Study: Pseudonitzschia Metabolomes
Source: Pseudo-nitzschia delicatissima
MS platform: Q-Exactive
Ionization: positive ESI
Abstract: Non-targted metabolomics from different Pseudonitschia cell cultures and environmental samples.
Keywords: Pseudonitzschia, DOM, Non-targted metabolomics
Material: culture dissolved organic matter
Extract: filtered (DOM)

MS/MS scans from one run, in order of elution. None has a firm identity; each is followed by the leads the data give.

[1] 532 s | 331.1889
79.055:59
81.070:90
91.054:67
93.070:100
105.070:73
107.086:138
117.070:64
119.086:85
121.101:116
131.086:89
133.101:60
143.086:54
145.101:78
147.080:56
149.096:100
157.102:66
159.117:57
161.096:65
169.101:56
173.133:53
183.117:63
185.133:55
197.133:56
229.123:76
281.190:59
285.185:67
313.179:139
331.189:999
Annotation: Composition C20H27O4+; not identified further. This scan alone may not settle the call.
Annotated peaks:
  m/z 79.055 C6H7+
  m/z 81.070 C6H9+
  m/z 91.054 C7H7+
  m/z 93.070 C7H9+
  m/z 105.070 C8H9+
  m/z 107.086 C8H11+
  m/z 117.070 C9H9+
  m/z 119.086 C9H11+
  m/z 121.101 C9H13+
  m/z 131.086 C10H11+
  m/z 133.101 C10H13+
  m/z 143.086 C11H11+
  m/z 145.101 C11H13+
  m/z 147.080 C10H11O+
  m/z 149.096 C10H13O+
  m/z 157.102 C12H13+
  m/z 159.117 C12H15+
  m/z 161.096 C11H13O+
  m/z 169.101 C13H13+
  m/z 173.133 C13H17+
  m/z 183.117 C14H15+
  m/z 185.133 C14H17+
  m/z 197.133 C15H17+
  m/z 229.123 C15H17O2+
  m/z 285.185 C19H25O2+ (loss of CH2O2)
  m/z 331.189 C20H27O4+ precursor

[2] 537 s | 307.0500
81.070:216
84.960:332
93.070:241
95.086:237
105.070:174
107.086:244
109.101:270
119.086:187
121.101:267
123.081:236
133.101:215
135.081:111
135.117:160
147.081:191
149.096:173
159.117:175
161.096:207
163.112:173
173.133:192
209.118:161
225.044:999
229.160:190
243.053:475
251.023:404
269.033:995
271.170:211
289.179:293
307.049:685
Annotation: Likely metal adduct ion. This scan alone may not settle the call.

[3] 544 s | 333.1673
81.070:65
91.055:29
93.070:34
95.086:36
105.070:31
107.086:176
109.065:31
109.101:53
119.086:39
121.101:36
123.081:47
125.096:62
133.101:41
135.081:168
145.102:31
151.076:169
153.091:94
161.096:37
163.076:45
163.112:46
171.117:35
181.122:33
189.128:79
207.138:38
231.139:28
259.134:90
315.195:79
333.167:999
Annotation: C17H26NaO5+; most likely C17H26O5 as [M+Na]+. No structure assigned. Another ion of the same compound would help confirm this.
Annotated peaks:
  m/z 81.070 C6H9+
  m/z 91.055 C7H7+
  m/z 93.070 C7H9+
  m/z 95.086 C7H11+
  m/z 105.070 C8H9+
  m/z 107.086 C8H11+
  m/z 109.065 C7H9O+
  m/z 109.101 C8H13+
  m/z 119.086 C9H11+
  m/z 121.101 C9H13+
  m/z 123.081 C8H11O+
  m/z 125.096 C8H13O+
  m/z 133.101 C10H13+
  m/z 135.081 C9H11O+
  m/z 145.102 C11H13+
  m/z 151.076 C9H11O2+
  m/z 153.091 C9H13O2+
  m/z 161.096 C11H13O+
  m/z 163.076 C10H11O2+
  m/z 163.112 C11H15O+
  m/z 171.117 C13H15+
  m/z 181.122 C11H17O2+
  m/z 189.128 C13H17O+
  m/z 207.138 C13H19O2+
  m/z 231.139 C15H19O2+
  m/z 259.134 C16H19O3+ (loss of CH7NaO2)
  m/z 333.167 C17H26NaO5+ precursor

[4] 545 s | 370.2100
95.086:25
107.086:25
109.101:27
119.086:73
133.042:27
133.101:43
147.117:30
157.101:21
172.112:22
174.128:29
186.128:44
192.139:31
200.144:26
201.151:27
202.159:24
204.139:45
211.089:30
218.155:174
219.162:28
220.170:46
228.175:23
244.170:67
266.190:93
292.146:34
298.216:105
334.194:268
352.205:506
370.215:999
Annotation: Fragments with one fitting formula: 174.128 C12H16N+, 147.117 C11H15+, 133.101 C10H13+, 119.086 C9H11+, 109.101 C8H13+, 107.086 C8H11+. No formula scored well. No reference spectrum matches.

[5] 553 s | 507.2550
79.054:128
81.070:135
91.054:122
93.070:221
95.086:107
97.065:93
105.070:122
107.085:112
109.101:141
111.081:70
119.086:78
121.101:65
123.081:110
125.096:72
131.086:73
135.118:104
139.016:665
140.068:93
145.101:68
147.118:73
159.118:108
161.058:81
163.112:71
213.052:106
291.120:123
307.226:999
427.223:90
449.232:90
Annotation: Fragments with one fitting formula: 163.112 C11H15O+, 135.118 C10H15+, 131.086 C10H11+, 125.096 C8H13O+, 123.081 C8H11O+, 121.101 C9H13+, 119.086 C9H11+, 111.081 C7H11O+, 109.101 C8H13+, 107.085 C8H11+, 105.070 C8H9+, 97.065 C6H9O+, 95.086 C7H11+, 93.070 C7H9+, 91.054 C7H7+, 81.070 C6H9+, 79.054 C6H7+. No formula scored well. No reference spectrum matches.

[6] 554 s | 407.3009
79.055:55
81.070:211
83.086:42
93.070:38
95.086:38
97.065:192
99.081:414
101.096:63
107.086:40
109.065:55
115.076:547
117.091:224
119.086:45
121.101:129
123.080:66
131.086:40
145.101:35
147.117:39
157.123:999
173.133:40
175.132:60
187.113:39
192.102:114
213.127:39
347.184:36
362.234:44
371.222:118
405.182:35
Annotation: Tentative composition C21H43O7+. Another ion of the same compound would help confirm this.
Annotated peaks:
  m/z 79.055 C6H7+
  m/z 81.070 C6H9+
  m/z 83.086 C6H11+
  m/z 97.065 C6H9O+
  m/z 99.081 C6H11O+
  m/z 101.096 C6H13O+
  m/z 107.086 C8H11+
  m/z 109.065 C7H9O+
  m/z 115.076 C6H11O2+
  m/z 117.091 C6H13O2+
  m/z 119.086 C9H11+
  m/z 121.101 C9H13+
  m/z 123.080 C8H11O+
  m/z 131.086 C10H11+
  m/z 157.123 C9H17O2+
  m/z 175.132 C9H19O3+

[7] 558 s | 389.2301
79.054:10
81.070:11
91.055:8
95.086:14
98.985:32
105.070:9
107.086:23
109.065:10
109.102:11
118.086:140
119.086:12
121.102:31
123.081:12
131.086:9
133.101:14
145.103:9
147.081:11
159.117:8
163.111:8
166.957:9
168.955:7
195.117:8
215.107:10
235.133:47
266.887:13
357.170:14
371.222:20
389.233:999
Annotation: Fragments with one fitting formula: 159.117 C12H15+, 133.101 C10H13+, 131.086 C10H11+, 123.081 C8H11O+, 121.102 C9H13+, 119.086 C9H11+, 118.086 C5H12NO2+, 109.102 C8H13+, 109.065 C7H9O+, 107.086 C8H11+, 105.070 C8H9+, 95.086 C7H11+, 91.055 C7H7+, 81.070 C6H9+, 79.054 C6H7+. No formula scored well. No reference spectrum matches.

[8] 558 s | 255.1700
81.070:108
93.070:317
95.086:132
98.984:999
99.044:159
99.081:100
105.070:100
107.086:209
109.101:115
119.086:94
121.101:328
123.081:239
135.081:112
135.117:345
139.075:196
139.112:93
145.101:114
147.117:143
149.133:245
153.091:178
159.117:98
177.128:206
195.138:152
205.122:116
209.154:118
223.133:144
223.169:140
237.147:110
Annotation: Fragments with one fitting formula: 153.091 C9H13O2+, 149.133 C11H17+, 147.117 C11H15+, 139.112 C9H15O+, 135.117 C10H15+, 135.081 C9H11O+, 123.081 C8H11O+, 121.101 C9H13+, 119.086 C9H11+, 109.101 C8H13+, 107.086 C8H11+, 105.070 C8H9+, 99.081 C6H11O+, 99.044 C5H7O2+, 95.086 C7H11+, 93.070 C7H9+, 81.070 C6H9+. No formula scored well. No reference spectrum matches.

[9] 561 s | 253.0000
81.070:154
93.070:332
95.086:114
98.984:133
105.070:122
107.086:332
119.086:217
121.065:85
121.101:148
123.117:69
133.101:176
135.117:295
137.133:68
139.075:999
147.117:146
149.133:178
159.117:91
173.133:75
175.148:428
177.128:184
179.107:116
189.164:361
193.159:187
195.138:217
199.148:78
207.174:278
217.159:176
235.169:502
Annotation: No formula scored well. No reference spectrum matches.

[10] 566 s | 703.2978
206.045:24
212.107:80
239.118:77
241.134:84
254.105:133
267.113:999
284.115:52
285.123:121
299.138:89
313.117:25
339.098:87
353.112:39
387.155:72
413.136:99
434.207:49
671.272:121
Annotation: Precursor loses CH4O to 671.272. Ranked ion formulas (unconfirmed): C37H43N4O10+, score 0.10. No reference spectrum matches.

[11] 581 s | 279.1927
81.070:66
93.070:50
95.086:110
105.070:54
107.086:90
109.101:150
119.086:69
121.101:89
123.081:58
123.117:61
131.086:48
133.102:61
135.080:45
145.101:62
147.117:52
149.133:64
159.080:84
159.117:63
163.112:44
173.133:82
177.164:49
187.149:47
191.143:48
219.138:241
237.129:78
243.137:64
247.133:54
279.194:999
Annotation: Fragments with one fitting formula: 123.117 C9H15+, 109.101 C8H13+, 95.086 C7H11+, 81.070 C6H9+. No formula scored well. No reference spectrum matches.

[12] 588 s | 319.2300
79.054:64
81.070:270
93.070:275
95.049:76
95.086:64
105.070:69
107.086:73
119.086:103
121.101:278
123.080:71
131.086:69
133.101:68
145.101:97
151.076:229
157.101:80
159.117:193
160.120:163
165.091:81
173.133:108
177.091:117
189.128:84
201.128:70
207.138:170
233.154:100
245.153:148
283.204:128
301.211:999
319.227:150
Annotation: Fragments with one fitting formula: 119.086 C9H11+, 107.086 C8H11+, 105.070 C8H9+, 95.086 C7H11+, 95.049 C6H7O+, 93.070 C7H9+, 81.070 C6H9+, 79.054 C6H7+. No formula scored well. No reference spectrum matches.

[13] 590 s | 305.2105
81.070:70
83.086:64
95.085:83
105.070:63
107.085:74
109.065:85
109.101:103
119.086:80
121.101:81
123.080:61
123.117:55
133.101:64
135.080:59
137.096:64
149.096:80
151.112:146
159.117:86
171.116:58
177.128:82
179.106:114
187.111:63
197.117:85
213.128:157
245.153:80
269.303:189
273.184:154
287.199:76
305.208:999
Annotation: Precursor loses H2O to 287.199, CH4O to 273.184. Fragments with one fitting formula: 159.117 C12H15+, 151.112 C10H15O+, 149.096 C10H13O+, 137.096 C9H13O+, 135.080 C9H11O+, 133.101 C10H13+, 123.117 C9H15+, 123.080 C8H11O+, 121.101 C9H13+, 119.086 C9H11+, 109.101 C8H13+, 109.065 C7H9O+, 107.085 C8H11+, 105.070 C8H9+, 95.085 C7H11+, 83.086 C6H11+, 81.070 C6H9+. No formula scored well. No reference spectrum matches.

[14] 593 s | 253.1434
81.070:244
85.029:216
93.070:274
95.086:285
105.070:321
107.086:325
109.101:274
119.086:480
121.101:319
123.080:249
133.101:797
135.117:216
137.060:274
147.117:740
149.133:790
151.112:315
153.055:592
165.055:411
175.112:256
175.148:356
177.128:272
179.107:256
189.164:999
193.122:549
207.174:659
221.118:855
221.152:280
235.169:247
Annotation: C14H21O4+; most likely C14H20O4 as [M+H]+. No structure assigned.
Annotated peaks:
  m/z 81.070 C6H9+
  m/z 85.029 C4H5O2+
  m/z 93.070 C7H9+
  m/z 95.086 C7H11+
  m/z 105.070 C8H9+
  m/z 107.086 C8H11+
  m/z 109.101 C8H13+
  m/z 119.086 C9H11+
  m/z 121.101 C9H13+
  m/z 123.080 C8H11O+
  m/z 133.101 C10H13+
  m/z 135.117 C10H15+
  m/z 137.060 C8H9O2+
  m/z 147.117 C11H15+
  m/z 149.133 C11H17+
  m/z 151.112 C10H15O+
  m/z 153.055 C8H9O3+
  m/z 165.055 C9H9O3+ (loss of C5H12O)
  m/z 175.112 C12H15O+ (loss of C2H6O3)
  m/z 175.148 C13H19+ (loss of CH2O4)
  m/z 177.128 C12H17O+ (loss of C2H4O3)
  m/z 179.107 C11H15O2+ (loss of C3H6O2)
  m/z 193.122 C12H17O2+ (loss of C2H4O2)
  m/z 221.118 C13H17O3+ (loss of CH4O)

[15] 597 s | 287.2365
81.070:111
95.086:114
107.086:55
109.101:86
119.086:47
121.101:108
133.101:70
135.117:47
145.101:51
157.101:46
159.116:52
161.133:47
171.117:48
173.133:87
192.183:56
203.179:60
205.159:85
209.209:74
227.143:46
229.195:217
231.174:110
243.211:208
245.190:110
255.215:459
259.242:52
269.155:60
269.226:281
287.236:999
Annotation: Composition C20H31O+; not identified further.
Annotated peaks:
  m/z 81.070 C6H9+
  m/z 95.086 C7H11+
  m/z 107.086 C8H11+
  m/z 109.101 C8H13+
  m/z 119.086 C9H11+
  m/z 121.101 C9H13+
  m/z 133.101 C10H13+
  m/z 135.117 C10H15+
  m/z 145.101 C11H13+
  m/z 157.101 C12H13+
  m/z 159.116 C12H15+
  m/z 161.133 C12H17+
  m/z 171.117 C13H15+
  m/z 173.133 C13H17+
  m/z 203.179 C15H23+ (loss of C5H8O)
  m/z 205.159 C14H21O+ (loss of C6H10)
  m/z 229.195 C17H25+ (loss of C3H6O)
  m/z 231.174 C16H23O+ (loss of C4H8)
  m/z 243.211 C18H27+ (loss of C2H4O)
  m/z 245.190 C17H25O+ (loss of C3H6)
  m/z 259.242 C19H31+ (loss of CO)
  m/z 269.226 C20H29+ (loss of H2O)
  m/z 287.236 C20H31O+ precursor

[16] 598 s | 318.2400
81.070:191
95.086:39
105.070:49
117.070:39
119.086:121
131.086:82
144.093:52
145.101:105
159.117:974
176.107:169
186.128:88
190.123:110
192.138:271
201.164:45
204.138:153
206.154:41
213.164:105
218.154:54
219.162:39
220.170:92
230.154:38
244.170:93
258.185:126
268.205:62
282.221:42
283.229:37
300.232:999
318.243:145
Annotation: Fragments with one fitting formula: 81.070 C6H9+. No formula scored well. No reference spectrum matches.

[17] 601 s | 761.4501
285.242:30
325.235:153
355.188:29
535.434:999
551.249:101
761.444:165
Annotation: Probably SQDG 28:0, C37H70O12S, as [M+Na]+.
Annotated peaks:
  m/z 325.235 C17H34NaO4+
  m/z 535.434 C31H60NaO5+
  m/z 551.249 C23H44NaO11S+
  m/z 761.444 C37H70NaO12S+ precursor

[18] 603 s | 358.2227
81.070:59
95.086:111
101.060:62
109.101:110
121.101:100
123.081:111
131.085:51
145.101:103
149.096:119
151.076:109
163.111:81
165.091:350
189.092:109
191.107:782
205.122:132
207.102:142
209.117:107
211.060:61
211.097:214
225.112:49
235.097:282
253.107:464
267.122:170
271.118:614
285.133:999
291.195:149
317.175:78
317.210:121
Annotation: C18H32NO6+; most likely C18H28O6 as [M+NH4]+. No structure assigned.
Annotated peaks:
  m/z 81.070 C6H9+
  m/z 95.086 C7H11+
  m/z 101.060 C5H9O2+
  m/z 109.101 C8H13+
  m/z 121.101 C9H13+
  m/z 123.081 C8H11O+
  m/z 131.085 C10H11+
  m/z 145.101 C11H13+
  m/z 149.096 C10H13O+
  m/z 151.076 C9H11O2+
  m/z 165.091 C10H13O2+
  m/z 189.092 C12H13O2+
  m/z 191.107 C12H15O2+
  m/z 209.117 C12H17O3+
  m/z 211.097 C11H15O4+
  m/z 225.112 C12H17O4+
  m/z 271.118 C13H19O6+ (loss of C5H13N)
  m/z 285.133 C14H21O6+ (loss of C4H11N)

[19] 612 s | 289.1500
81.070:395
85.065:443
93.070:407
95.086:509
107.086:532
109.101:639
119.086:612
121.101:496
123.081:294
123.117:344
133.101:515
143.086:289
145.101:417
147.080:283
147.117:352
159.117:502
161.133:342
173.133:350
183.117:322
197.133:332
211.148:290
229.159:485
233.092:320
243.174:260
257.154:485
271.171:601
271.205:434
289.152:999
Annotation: Fragments with one fitting formula: 85.065 C5H9O+, 81.070 C6H9+. No formula scored well. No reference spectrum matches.
